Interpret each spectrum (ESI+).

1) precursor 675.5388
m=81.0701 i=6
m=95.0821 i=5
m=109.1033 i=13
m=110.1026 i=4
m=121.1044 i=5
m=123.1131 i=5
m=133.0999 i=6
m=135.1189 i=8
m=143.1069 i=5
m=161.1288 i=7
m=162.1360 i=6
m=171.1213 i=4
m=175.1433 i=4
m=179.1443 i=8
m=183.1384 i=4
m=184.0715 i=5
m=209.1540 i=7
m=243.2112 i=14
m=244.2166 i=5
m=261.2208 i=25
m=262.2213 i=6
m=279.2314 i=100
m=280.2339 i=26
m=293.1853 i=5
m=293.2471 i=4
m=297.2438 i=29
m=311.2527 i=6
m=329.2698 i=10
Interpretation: A weak lead: PE-Cer 35:1;O2, C37H75N2O6P, [M+H]+. This scan alone may not settle the call. Estimated probability 0.68. RT 7.5 min.
Fragment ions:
  293.2471 = C19H33O2+
  293.1853 = C16H25N2O3+
  279.2314 = C18H31O2+
  261.2208 = C18H29O+
  243.2112 = C18H27+
  209.1540 = C13H21O2+
  175.1433 = C8H19N2O2+
  161.1288 = C7H17N2O2+
  143.1069 = C8H15O2+
  81.0701 = C6H9+

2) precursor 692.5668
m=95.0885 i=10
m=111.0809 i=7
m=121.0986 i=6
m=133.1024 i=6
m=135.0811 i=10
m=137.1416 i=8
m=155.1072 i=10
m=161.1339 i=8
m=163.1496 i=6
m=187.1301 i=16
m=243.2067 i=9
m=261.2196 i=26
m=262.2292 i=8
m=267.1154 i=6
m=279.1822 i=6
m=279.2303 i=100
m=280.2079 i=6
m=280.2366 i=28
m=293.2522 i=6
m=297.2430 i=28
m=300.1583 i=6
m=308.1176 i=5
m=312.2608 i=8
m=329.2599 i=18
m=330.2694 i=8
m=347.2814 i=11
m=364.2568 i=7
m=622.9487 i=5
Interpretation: Fragments with one fitting formula: 155.1072 C9H15O2+, 135.0811 C9H11O+, 111.0809 C7H11O+. RT 7.5 min.

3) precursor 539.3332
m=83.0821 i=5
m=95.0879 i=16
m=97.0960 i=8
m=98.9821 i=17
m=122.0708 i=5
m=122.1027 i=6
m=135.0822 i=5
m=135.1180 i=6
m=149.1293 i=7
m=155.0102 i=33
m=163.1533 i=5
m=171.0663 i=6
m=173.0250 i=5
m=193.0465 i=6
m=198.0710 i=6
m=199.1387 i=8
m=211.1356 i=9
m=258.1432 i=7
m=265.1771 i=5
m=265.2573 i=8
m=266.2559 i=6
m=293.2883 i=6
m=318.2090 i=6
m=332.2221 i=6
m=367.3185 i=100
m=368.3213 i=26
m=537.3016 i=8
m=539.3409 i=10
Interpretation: A weak lead: LPG 20:1, C26H51O9P, [M+H]+. This scan alone may not settle the call. Estimated probability 0.69. RT 7.3 min.
Fragment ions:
  367.3185 = C23H43O3+
  155.0102 = C3H8O5P+

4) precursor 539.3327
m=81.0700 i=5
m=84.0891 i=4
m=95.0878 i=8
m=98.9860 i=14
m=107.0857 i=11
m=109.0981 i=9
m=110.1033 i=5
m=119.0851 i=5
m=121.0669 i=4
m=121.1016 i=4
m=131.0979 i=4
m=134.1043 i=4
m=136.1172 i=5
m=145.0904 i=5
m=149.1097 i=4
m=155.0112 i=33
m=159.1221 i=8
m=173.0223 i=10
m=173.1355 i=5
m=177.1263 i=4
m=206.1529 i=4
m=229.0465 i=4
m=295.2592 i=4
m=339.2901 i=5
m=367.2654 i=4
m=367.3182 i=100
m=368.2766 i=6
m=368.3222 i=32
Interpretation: Ion formula C26H52O9P+; adduct and structure open. RT 7.4 min.

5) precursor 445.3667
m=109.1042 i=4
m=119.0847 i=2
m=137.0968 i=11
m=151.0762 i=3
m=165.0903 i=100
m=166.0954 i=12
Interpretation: Ion formula probably C29H49O3+. This scan alone may not settle the call. Estimated probability 0.89. RT 8.2 min.
Fragment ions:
  165.0903 = C10H13O2+
  137.0968 = C9H13O+

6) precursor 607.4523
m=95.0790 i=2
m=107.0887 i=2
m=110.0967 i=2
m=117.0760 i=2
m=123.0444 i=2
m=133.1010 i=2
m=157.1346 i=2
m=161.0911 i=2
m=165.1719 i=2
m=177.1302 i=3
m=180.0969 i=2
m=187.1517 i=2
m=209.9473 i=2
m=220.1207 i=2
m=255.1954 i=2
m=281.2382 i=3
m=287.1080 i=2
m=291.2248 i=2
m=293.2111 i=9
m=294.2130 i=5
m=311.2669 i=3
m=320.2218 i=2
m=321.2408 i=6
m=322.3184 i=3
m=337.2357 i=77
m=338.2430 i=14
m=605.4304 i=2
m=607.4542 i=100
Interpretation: Ion formula probably C34H64NaO7+. RT 7.6 min.
Fragment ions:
  607.4542 = C34H64NaO7+ precursor
  293.2111 = C18H29O3+

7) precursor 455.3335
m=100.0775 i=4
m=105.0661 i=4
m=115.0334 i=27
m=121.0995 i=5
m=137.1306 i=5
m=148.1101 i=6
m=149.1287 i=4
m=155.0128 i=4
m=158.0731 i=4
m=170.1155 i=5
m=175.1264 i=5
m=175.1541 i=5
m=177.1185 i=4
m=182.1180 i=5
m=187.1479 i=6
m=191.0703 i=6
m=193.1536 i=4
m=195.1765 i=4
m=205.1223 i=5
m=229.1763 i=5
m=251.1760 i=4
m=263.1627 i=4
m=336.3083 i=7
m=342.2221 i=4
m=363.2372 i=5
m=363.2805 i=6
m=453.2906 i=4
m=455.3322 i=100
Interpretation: Ion formula C24H48NaO6+; adduct and structure open. This scan alone may not settle the call. RT 7.3 min.

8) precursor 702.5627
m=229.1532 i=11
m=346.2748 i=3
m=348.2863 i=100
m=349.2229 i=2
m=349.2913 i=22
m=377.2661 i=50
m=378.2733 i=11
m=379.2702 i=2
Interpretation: Ion formula probably C43H76NO6+. This scan alone may not settle the call. Estimated probability 0.71. RT 7.8 min.

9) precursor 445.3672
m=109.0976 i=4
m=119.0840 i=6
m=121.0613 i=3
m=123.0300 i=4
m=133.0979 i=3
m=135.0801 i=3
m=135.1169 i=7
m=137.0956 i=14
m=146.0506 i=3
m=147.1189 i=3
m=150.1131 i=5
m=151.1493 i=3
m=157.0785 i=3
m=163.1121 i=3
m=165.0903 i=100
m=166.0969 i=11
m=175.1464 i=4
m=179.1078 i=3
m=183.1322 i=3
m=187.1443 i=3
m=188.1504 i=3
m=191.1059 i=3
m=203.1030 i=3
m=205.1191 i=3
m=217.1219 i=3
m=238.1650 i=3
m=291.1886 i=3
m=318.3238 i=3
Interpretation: Ion formula probably C29H49O3+. This scan alone may not settle the call. Estimated probability 0.89. RT 8.2 min.
Fragment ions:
  165.0903 = C10H13O2+
  137.0956 = C9H13O+
  135.1169 = C10H15+

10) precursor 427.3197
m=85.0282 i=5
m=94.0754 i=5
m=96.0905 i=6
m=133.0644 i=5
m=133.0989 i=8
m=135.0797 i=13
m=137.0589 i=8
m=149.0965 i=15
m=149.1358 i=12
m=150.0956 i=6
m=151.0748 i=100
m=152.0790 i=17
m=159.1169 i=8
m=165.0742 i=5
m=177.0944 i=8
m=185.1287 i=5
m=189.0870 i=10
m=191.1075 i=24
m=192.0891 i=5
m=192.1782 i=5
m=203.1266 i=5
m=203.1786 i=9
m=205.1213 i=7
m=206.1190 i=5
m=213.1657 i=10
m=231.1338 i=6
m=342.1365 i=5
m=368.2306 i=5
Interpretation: Ion formula probably C28H43O3+. Estimated probability 0.80. RT 7.3 min.
Fragment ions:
  205.1213 = C13H17O2+
  203.1786 = C15H23+
  191.1075 = C12H15O2+
  159.1169 = C12H15+
  151.0748 = C9H11O2+
  149.0965 = C10H13O+
  137.0589 = C8H9O2+
  135.0797 = C9H11O+
  133.0644 = C9H9O+
  85.0282 = C4H5O2+

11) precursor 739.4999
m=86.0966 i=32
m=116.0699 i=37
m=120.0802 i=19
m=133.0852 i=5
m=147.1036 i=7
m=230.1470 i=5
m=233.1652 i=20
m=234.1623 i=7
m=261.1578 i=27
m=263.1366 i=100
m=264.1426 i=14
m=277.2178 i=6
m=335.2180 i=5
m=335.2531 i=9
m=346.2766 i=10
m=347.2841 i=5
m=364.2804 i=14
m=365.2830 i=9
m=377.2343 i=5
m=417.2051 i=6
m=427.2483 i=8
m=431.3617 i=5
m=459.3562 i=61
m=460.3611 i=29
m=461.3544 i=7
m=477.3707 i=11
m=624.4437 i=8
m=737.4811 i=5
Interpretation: Likely formula C42H66N4O7 ([M+H]+, ion C42H67N4O7+). Class: Carboxylic acids and derivatives. This scan alone may not settle the call. Estimated probability 0.92. RT 7.9 min.
Fragment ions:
  461.3544 = C31H45N2O+
  431.3617 = C27H47N2O2+
  427.2483 = C26H35O5+
  377.2343 = C23H29N4O+
  365.2830 = C26H37O+
  364.2804 = C17H38N3O5+
  335.2531 = C16H35N2O5+
  335.2180 = C15H31N2O6+
  233.1652 = C14H21N2O+
  120.0802 = C8H10N+
  116.0699 = C5H10NO2+
  86.0966 = C5H12N+

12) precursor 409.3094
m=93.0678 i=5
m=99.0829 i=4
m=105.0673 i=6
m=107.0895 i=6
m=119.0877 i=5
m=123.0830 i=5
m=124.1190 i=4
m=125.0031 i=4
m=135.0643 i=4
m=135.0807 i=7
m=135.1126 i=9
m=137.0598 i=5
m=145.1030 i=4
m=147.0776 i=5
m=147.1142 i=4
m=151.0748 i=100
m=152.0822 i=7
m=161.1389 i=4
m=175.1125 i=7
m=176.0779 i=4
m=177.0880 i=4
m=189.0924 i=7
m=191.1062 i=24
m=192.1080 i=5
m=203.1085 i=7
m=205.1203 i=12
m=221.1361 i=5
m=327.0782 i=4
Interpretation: Ion formula probably C28H41O2+. Estimated probability 0.56. RT 8.2 min.
Fragment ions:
  191.1062 = C12H15O2+
  175.1125 = C12H15O+
  151.0748 = C9H11O2+
  137.0598 = C8H9O2+
  135.0807 = C9H11O+

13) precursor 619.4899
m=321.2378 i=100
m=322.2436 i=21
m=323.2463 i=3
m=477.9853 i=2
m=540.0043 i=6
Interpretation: Ion formula probably C36H68NaO6+. This scan alone may not settle the call. RT 7.6 min.

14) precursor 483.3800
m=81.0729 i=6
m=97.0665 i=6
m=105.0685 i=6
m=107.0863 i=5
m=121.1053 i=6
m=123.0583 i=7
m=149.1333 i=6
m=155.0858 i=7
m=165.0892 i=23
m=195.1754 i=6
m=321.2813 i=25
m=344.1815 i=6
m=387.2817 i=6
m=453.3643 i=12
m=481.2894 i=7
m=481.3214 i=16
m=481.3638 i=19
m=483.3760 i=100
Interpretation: Fragments with one fitting formula: 155.0858 C12H11+, 107.0863 C8H11+. RT 8.3 min.

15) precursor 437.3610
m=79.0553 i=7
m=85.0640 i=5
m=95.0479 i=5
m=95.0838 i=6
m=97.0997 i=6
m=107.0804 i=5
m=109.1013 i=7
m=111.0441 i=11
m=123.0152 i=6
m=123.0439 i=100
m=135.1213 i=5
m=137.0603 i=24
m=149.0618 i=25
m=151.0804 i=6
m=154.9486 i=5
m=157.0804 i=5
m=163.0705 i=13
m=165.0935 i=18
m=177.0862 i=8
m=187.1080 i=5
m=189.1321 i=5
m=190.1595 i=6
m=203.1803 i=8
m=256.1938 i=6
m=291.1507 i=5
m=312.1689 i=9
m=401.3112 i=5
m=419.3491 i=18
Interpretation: Fragments with one fitting formula: 137.0603 C8H9O2+, 111.0441 C6H7O2+, 109.1013 C8H13+. RT 7.7 min.

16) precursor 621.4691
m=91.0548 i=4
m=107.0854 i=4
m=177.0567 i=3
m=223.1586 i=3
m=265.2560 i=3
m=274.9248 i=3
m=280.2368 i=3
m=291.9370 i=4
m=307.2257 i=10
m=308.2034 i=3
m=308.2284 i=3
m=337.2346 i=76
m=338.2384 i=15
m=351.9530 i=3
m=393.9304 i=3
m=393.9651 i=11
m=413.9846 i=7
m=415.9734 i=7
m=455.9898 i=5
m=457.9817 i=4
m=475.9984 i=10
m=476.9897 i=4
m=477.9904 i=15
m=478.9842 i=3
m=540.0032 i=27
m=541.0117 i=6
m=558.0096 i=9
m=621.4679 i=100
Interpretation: Ion formula probably C35H66NaO7+. RT 8.4 min.
Fragment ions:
  621.4679 = C35H66NaO7+ precursor
  337.2346 = C18H34NaO4+
  107.0854 = C8H11+
  91.0548 = C7H7+

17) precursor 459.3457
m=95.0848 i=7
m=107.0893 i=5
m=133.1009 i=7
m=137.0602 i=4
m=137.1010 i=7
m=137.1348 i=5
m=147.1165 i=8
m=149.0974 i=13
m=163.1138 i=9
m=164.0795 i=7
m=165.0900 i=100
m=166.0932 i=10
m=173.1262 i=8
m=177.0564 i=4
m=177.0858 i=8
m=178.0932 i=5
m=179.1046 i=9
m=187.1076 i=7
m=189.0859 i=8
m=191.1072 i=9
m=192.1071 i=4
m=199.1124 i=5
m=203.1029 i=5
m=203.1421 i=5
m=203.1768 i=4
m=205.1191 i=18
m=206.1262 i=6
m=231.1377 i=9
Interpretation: Likely formula C29H46O4 ([M+H]+, ion C29H47O4+). Class: Prenol lipids. Estimated probability 0.79. RT 8.3 min.
Fragment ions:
  231.1377 = C15H19O2+
  203.1421 = C14H19O+
  199.1124 = C14H15O+
  191.1072 = C12H15O2+
  165.0900 = C10H13O2+
  147.1165 = C11H15+
  133.1009 = C10H13+
  95.0848 = C7H11+

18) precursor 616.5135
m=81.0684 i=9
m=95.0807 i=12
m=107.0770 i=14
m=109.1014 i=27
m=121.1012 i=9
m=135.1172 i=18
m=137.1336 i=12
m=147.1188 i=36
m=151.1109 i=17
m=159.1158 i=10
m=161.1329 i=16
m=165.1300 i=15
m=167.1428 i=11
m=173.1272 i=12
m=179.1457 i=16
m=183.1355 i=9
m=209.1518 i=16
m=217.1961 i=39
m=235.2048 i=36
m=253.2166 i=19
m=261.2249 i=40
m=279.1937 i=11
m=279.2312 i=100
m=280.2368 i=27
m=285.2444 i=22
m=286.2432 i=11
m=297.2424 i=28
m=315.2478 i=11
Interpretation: Ion formula probably C35H70NO7+. This scan alone may not settle the call. Estimated probability 0.82. RT 8.4 min.
Fragment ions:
  297.2424 = C18H33O3+
  285.2444 = C20H31N+•
  279.2312 = C18H31O2+
  253.2166 = C16H29O2+
  235.2048 = C16H27O+
  167.1428 = C11H19O+
  161.1329 = C12H17+
  159.1158 = C12H15+
  151.1109 = C10H15O+
  135.1172 = C10H15+
  121.1012 = C9H13+
  109.1014 = C8H13+

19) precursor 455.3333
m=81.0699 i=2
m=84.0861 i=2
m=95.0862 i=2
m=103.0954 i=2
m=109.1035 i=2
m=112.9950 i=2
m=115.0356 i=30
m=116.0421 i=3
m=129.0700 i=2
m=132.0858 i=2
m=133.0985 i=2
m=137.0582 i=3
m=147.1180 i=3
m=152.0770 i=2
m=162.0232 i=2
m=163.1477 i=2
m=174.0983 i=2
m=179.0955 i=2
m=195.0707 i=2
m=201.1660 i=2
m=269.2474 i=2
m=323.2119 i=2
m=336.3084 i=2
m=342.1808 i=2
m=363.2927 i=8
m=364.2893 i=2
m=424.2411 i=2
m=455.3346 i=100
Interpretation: Likely formula C24H48O6 ([M+Na]+, ion C24H48NaO6+). This scan alone may not settle the call. Estimated probability 0.93. RT 7.3 min.
Fragment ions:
  455.3346 = C24H48NaO6+ precursor
  269.2474 = C17H33O2+
  163.1477 = C12H19+
  137.0582 = C6H10NaO2+
  129.0700 = C10H9+
  115.0356 = C3H8NaO3+
  95.0862 = C7H11+
  81.0699 = C6H9+

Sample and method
Organism: Mus musculus
MS platform: maXis
Preparation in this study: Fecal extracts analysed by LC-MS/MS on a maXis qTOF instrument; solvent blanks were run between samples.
Method: maXis qTOF, LC-MS/MS
Material: feces
Treatment: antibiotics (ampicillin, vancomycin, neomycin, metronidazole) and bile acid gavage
Time: before antibiotics
Project: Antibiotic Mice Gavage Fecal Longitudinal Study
